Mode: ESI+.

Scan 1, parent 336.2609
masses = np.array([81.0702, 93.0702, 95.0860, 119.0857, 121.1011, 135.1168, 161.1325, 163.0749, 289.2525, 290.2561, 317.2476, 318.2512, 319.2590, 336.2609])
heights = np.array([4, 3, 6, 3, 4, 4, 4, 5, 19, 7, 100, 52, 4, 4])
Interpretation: Best ion formula, uncertain: C21H35O3+. What was isolated is the M+1 isotope of that ion. Confidence 0.82. It comes off at 19.9 min.

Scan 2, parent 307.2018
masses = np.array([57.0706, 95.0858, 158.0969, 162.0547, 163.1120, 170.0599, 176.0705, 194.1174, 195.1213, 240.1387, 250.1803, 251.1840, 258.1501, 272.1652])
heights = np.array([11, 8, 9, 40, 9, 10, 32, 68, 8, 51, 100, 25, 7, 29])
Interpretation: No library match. Candidate ion formulas, none certain: C17H27N2O3+ (81% of fragment height). Top candidate: [M+H]+ of C17H26N2O3. Under C17H27N2O3+: assigned ions: 272.1652 C17H22NO2+, 258.1501 C16H20NO2+, 250.1803 C15H24NO2+, 240.1387 C16H18NO+, 194.1174 C11H16NO2+, 176.0705 C10H10NO2+, 163.1120 C11H15O+, 162.0547 C9H8NO2+, 158.0969 C11H12N+, 95.0858 C7H11+, 57.0706 C4H9+. Mass differences fit H2O + NH3 to 272.1652. It comes off at 20.0 min.

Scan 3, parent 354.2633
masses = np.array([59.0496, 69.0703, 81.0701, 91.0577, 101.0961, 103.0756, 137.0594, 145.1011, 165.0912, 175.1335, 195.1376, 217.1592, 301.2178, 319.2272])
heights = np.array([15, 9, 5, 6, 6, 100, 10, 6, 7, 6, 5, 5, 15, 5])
assignment = ["C3H7O+", "C5H9+", "C6H9+", "", "C6H13O+ (*C(O)CCCCC)", "C5H11O2+ (*CCCCC(=O)O)", "C8H9O2+", "C11H13+", "C10H13O2+ (loss of C10H23NO2)", "C9H19O3+ (loss of C11H17NO)", "C12H19O2+ (loss of C8H17NO2)", "", "C20H29O2+ (loss of 2 H2O + NH3)", "C20H31O3+ (loss of H2O + NH3)"]
Interpretation: [M+NH4]+ of C20H32O4, probably Prostaglandin A1, CCCCCC(O)C=CC1C=CC(=O)C1CCCCCCC(=O)O. Confidence 0.80. It comes off at 20.0 min.
Candidates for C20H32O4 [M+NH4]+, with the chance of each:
Prostaglandin A1, CCCCCC(O)C=CC1C=CC(=O)C1CCCCCCC(=O)O 0.80
none of these 0.20

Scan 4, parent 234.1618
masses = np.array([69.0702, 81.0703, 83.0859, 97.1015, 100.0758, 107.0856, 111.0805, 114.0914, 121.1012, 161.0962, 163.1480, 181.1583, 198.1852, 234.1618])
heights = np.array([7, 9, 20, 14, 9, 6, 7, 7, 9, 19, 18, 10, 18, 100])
assignment = ["C5H9+ (loss of C7H16ClNO)", "C6H9+ (loss of C6H16ClNO)", "C6H11+ (loss of C6H14ClNO)", "C7H13+ (loss of C5H12ClNO)", "C5H10NO+ (loss of C7H15Cl)", "C8H11+ (loss of C4H14ClNO)", "C7H11O+ (loss of C5H14ClN)", "C6H12NO+ (loss of C6H13Cl)", "C9H13+ (loss of C3H12ClNO)", "", "", "", "C12H24NO+ (loss of HCl)", "precursor"]
Interpretation: Tentatively 12-chlorododecanamide, NC(=O)CCCCCCCCCCCCl or a related isomer (C12H24ClNO, [M+H]+). Confidence 0.64. It comes off at 20.0 min.
Candidates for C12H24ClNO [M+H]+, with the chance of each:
12-chlorododecanamide, NC(=O)CCCCCCCCCCCCl 0.64
none of these 0.36

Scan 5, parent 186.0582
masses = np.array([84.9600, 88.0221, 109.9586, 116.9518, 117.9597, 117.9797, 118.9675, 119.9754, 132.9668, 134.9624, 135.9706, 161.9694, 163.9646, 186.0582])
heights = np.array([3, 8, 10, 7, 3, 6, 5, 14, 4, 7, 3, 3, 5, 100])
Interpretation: Likely inorganic or metal-containing ion. Confidence 0.80. It comes off at 20.0 min.

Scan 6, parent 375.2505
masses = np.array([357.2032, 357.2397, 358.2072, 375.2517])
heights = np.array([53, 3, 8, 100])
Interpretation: Best ion formula, uncertain: C21H36NaO4+. This ion alone may not settle the call. It comes off at 20.1 min.

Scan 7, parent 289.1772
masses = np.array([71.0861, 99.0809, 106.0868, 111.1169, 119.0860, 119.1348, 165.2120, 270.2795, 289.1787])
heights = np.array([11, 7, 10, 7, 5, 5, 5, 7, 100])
assignment = ["C5H11+", "C6H11O+ (loss of C10H15NaO2)", "", "C8H15+ (loss of C8H11NaO3)", "C9H11+ (loss of C7H15NaO3)", "", "", "", "precursor"]
Interpretation: Best ion formula, uncertain: C16H26NaO3+. This ion alone may not settle the call. Confidence 0.74. It comes off at 20.1 min.

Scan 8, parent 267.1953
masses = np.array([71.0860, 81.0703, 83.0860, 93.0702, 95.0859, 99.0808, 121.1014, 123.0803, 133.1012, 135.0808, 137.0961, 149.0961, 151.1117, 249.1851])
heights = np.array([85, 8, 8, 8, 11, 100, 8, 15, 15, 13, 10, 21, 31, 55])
assignment = ["C5H11+ (loss of C11H16O3)", "C6H9+ (loss of C10H18O3)", "C6H11+ (loss of C10H16O3)", "C7H9+ (loss of C9H18O3)", "C7H11+ (loss of C9H16O3)", "C6H11O+ (loss of C10H16O2)", "C9H13+ (loss of C7H14O3)", "C8H11O+ (loss of C8H16O2)", "C10H13+ (loss of C6H14O3)", "C9H11O+ (loss of C7H16O2)", "C9H13O+ (loss of C7H14O2)", "C10H13O+ (loss of C6H14O2)", "C10H15O+ (loss of C6H12O2)", "C16H25O2+ (loss of H2O)"]
Interpretation: Tentatively the lipid FA 16:3;O (C16H26O3, [M+H]+). Confidence 0.51. It comes off at 20.1 min.

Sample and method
Source: Pavona decussata
MS platform: ThermoTM Q-ExactiveTM mass spectrometer
Preparation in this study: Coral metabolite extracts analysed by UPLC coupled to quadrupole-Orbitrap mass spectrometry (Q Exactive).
Material: coral
Title: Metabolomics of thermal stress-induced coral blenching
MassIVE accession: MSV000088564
